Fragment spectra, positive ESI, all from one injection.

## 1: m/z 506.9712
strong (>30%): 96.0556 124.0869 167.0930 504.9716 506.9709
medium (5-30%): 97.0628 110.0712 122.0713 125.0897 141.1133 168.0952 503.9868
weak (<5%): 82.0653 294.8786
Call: By mass alone: 141.1133 C6H13N4+, 124.0869 C6H10N3+, 122.0713 C6H8N3+, 110.0712 C5H8N3+, 96.0556 C4H6N3+. No formula scored well. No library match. RT 5.7 min.

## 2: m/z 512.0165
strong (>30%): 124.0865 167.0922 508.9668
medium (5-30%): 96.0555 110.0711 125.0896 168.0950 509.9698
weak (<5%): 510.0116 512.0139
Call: By mass alone: 124.0865 C6H10N3+, 110.0711 C5H8N3+, 96.0555 C4H6N3+. No formula scored well. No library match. RT 5.8 min.

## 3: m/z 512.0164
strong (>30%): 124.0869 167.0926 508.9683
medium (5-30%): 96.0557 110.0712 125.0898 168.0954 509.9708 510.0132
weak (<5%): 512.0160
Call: By mass alone: 124.0869 C6H10N3+, 110.0712 C5H8N3+, 96.0557 C4H6N3+. No formula scored well. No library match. RT 5.8 min.

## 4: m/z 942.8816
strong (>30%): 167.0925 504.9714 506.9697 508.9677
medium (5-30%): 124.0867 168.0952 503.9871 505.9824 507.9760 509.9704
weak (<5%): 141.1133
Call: By mass alone: 124.0867 C6H10N3+. No formula scored well. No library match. RT 5.7 min.

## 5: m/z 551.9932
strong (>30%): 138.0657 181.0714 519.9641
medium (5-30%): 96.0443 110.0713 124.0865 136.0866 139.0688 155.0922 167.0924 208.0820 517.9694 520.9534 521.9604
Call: By mass alone: 155.0922 C6H11N4O+, 138.0657 C6H8N3O+, 136.0866 C7H10N3+, 124.0865 C6H10N3+, 110.0713 C5H8N3+, 96.0443 C5H6NO+. No formula scored well. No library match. RT 5.8 min.

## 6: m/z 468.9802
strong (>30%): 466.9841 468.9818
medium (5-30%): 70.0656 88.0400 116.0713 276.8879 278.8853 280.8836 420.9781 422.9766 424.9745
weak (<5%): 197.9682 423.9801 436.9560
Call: Likely inorganic or metal-containing ion. RT 5.4 min.

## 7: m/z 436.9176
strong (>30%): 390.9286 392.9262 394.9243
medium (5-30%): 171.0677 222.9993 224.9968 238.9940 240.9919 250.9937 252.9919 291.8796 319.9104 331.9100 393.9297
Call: Precursor loses CO2 to 392.9262. No formula scored well. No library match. RT 5.6 min.

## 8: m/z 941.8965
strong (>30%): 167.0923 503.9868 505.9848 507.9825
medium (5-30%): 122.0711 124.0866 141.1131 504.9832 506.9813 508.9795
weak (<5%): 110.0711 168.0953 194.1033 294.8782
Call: By mass alone: 141.1131 C6H13N4+, 124.0866 C6H10N3+, 122.0711 C6H8N3+. No formula scored well. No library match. RT 5.6 min.

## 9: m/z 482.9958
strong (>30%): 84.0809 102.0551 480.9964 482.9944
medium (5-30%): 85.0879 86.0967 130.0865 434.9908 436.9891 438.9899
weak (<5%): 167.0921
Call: Precursor loses CH2O2 to 436.9891, CH4S to 434.9908. By mass alone: 130.0865 C6H12NO2+, 102.0551 C4H8NO2+, 86.0967 C5H12N+, 84.0809 C5H10N+. No formula scored well. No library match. RT 5.7 min.

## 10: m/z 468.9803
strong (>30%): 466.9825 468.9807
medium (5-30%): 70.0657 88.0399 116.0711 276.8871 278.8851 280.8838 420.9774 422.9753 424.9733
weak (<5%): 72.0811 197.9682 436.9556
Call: Likely inorganic or metal-containing ion. RT 5.4 min.

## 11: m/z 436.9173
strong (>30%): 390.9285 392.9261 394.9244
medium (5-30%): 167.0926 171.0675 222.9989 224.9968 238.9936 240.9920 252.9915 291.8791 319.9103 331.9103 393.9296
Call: Precursor loses CO2 to 392.9261. No formula scored well. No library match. RT 5.6 min.

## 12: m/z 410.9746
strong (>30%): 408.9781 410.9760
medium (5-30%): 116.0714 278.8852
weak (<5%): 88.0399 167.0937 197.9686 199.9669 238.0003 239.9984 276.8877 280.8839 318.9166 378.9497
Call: Likely inorganic or metal-containing ion. RT 5.4 min.

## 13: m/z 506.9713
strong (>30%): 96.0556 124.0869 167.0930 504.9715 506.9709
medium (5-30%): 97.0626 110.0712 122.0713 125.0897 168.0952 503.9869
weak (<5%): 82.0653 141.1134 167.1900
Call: By mass alone: 124.0869 C6H10N3+, 122.0713 C6H8N3+, 110.0712 C5H8N3+, 96.0556 C4H6N3+. No formula scored well. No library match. RT 5.7 min.

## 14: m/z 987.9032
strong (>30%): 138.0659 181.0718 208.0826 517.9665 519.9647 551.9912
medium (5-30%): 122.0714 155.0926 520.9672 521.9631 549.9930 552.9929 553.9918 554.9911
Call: By mass alone: 155.0926 C6H11N4O+, 138.0659 C6H8N3O+, 122.0714 C6H8N3+. No formula scored well. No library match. RT 5.7 min.

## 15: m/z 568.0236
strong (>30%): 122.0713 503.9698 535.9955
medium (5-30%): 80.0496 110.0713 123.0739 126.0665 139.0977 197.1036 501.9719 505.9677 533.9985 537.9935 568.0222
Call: Precursor loses CH4O to 535.9955. By mass alone: 139.0977 C6H11N4+, 122.0713 C6H8N3+, 110.0713 C5H8N3+, 80.0496 C5H6N+. No formula scored well. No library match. RT 5.7 min.

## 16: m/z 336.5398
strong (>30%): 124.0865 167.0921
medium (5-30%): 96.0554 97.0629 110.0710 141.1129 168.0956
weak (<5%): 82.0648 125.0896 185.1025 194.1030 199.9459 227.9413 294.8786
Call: By mass alone: 124.0865 C6H10N3+, 110.0710 C5H8N3+, 96.0554 C4H6N3+. No formula scored well. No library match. RT 5.8 min.

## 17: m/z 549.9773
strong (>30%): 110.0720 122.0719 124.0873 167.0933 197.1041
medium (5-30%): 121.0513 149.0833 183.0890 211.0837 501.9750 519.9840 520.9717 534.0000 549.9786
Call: No formula scored well. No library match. RT 5.4 min.

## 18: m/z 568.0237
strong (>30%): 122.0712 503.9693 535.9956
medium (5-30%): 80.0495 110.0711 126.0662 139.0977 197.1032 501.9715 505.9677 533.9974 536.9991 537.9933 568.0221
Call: Precursor loses CH4O to 535.9956. By mass alone: 139.0977 C6H11N4+, 126.0662 C5H8N3O+, 122.0712 C6H8N3+, 110.0711 C5H8N3+, 80.0495 C5H6N+. No formula scored well. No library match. RT 5.7 min.

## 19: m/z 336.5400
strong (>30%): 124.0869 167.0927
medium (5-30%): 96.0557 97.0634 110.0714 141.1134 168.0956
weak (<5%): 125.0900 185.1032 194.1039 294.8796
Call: By mass alone: 124.0869 C6H10N3+, 110.0714 C5H8N3+, 96.0557 C4H6N3+. No formula scored well. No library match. RT 5.8 min.

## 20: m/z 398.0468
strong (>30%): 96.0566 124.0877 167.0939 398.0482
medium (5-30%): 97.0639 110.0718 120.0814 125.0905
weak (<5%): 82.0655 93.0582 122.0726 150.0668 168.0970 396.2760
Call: By mass alone: 82.0655 C5H8N+. No formula scored well. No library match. RT 5.4 min.

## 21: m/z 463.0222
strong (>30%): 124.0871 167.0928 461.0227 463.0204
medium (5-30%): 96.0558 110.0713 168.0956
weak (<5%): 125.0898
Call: By mass alone: 124.0871 C6H10N3+, 110.0713 C5H8N3+. No formula scored well. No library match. RT 5.6 min.

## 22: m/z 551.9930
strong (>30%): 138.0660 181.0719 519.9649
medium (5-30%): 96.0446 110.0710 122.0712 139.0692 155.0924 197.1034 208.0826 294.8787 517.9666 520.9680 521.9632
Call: Precursor loses CH4O to 519.9649. By mass alone: 155.0924 C6H11N4O+, 138.0660 C6H8N3O+, 122.0712 C6H8N3+, 110.0710 C5H8N3+, 96.0446 C5H6NO+. No formula scored well. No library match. RT 5.7 min.

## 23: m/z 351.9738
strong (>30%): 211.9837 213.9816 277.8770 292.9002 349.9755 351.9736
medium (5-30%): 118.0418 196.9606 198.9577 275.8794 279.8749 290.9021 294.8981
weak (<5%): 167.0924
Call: Likely inorganic or metal-containing ion. RT 5.6 min.

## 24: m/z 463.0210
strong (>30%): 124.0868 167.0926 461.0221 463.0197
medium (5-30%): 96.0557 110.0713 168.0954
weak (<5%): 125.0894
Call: By mass alone: 124.0868 C6H10N3+, 110.0713 C5H8N3+, 96.0557 C4H6N3+. No formula scored well. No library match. RT 5.6 min.

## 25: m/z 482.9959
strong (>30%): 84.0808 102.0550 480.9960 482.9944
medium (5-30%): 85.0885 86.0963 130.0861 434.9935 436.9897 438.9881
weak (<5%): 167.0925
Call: Precursor loses CH2O2 to 436.9897. By mass alone: 130.0861 C6H12NO2+, 102.0550 C4H8NO2+, 86.0963 C5H12N+, 84.0808 C5H10N+. No formula scored well. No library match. RT 5.7 min.

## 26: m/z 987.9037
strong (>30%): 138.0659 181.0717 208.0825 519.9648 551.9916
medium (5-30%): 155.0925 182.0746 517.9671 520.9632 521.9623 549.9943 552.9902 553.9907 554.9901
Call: By mass alone: 155.0925 C6H11N4O+, 138.0659 C6H8N3O+. No formula scored well. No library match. RT 5.7 min.

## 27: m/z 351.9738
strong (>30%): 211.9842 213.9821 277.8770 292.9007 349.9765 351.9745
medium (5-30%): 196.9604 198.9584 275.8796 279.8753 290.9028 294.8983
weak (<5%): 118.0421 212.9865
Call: Likely inorganic or metal-containing ion. RT 5.6 min.

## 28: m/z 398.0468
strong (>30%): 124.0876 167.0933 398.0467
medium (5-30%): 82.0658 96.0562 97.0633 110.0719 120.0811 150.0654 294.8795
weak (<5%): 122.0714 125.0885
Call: By mass alone: 150.0654 C7H8N3O+, 122.0714 C6H8N3+, 120.0811 C8H10N+. No formula scored well. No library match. RT 5.4 min.

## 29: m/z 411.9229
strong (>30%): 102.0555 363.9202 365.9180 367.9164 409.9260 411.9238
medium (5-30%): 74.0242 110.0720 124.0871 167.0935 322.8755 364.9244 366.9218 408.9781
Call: Likely inorganic or metal-containing ion. RT 5.6 min.

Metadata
Organism or sample type: Suberea (sponge)
Sample metadata: material: frozen sponge tissue; setting: Solomon Islands; extract: dichloromethane-methanol (1:1); method: C18 reversed phase, positive ESI, Bruker ImpactII Qq-TOF
Data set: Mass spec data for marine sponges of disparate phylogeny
